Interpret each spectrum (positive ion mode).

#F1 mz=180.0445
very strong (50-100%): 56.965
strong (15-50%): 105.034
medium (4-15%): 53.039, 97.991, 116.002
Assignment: Reads as calcium adduct ion (CaC6H10N3O+). Retention time: 10.6 min.

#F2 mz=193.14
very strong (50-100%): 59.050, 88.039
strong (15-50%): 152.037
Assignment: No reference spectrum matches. Formula: undetermined. Retention time: 10.6 min.

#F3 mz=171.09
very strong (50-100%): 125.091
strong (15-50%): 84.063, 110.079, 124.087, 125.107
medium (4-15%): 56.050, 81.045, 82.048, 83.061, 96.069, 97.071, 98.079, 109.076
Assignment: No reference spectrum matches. Formula: undetermined. By mass alone: 83.061 C4H7N2+, 81.045 C4H5N2+, 56.050 C3H6N+. Retention time: 10.6 min.

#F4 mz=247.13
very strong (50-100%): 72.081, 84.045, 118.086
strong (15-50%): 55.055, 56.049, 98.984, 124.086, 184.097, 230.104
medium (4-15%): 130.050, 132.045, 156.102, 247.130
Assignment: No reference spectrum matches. Formula: undetermined. By mass alone: 130.050 C5H8NO3+, 124.086 C6H10N3+, 118.086 C5H12NO2+, 84.045 C4H6NO+, 72.081 C4H10N+, 56.049 C3H6N+, 55.055 C4H7+. Retention time: 10.6 min.

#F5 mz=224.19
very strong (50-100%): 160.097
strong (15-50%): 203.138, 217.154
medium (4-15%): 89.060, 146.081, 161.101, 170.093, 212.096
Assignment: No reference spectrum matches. Formula: undetermined. Retention time: 10.6 min.

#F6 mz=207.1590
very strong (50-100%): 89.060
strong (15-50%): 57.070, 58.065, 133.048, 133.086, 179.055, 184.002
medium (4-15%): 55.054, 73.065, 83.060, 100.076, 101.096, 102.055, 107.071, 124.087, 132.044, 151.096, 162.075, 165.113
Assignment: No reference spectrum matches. Formula: undetermined. By mass alone: 165.113 C8H13N4+, 133.086 C6H13O3+, 124.087 C6H10N3+, 101.096 C6H13O+, 89.060 C4H9O2+, 83.060 C4H7N2+, 73.065 C4H9O+, 58.065 C3H8N+, 57.070 C4H9+. Retention time: 10.6 min.

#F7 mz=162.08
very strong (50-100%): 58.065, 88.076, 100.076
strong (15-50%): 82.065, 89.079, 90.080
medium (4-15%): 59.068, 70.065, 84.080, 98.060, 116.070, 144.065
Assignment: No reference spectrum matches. Formula: undetermined. By mass alone: 84.080 C5H10N+, 82.065 C5H8N+, 70.065 C4H8N+, 58.065 C3H8N+. Retention time: 10.6 min.

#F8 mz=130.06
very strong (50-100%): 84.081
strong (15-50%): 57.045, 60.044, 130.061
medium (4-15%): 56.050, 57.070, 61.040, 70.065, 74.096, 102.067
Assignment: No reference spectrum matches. Formula: undetermined. By mass alone: 102.067 C3H8N3O+, 60.044 C2H6NO+, 57.045 C2H5N2+. Retention time: 10.6 min.

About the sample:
Source: Homo sapiens
Mass spectrometer: Q Exactive
Study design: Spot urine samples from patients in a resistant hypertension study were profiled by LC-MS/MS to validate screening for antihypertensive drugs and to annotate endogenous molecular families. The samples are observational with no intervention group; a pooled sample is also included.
Method: pHILIC, Q Exactive, positive mode MS/MS
Clinical group: resistant hypertension patients
Material: urine
Extract: chloroform/methanol/water (1:3:1)
Smoking: ExSmoker
Project: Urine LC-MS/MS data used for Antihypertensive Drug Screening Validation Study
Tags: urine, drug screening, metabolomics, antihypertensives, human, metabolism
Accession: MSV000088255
